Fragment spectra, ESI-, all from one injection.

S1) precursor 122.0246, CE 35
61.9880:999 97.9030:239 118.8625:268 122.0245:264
Best ion formula, uncertain: C6H4NO2-. A better scan would help confirm this. Some main peaks are unassigned, so the spectrum may be mixed. Retention 367 s.

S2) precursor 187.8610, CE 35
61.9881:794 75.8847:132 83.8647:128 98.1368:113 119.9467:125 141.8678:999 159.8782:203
Reads as inorganic or metal-containing ion. Estimated probability 0.80. Retention 368 s.

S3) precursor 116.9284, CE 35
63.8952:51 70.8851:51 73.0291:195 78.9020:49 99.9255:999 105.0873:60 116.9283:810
Reads as inorganic or metal-containing ion. A better scan would help confirm this. Estimated probability 0.78. Retention 368 s.

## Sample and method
Sample origin: Vibrio cholerae
Mass spectrometer: Thermo Fusion Orbitrap
Study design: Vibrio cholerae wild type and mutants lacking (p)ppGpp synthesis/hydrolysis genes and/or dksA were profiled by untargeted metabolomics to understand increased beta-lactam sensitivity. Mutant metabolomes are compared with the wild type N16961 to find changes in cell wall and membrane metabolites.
Method: rp neg
Material: bacterial cells
Strain: N16961 background
Run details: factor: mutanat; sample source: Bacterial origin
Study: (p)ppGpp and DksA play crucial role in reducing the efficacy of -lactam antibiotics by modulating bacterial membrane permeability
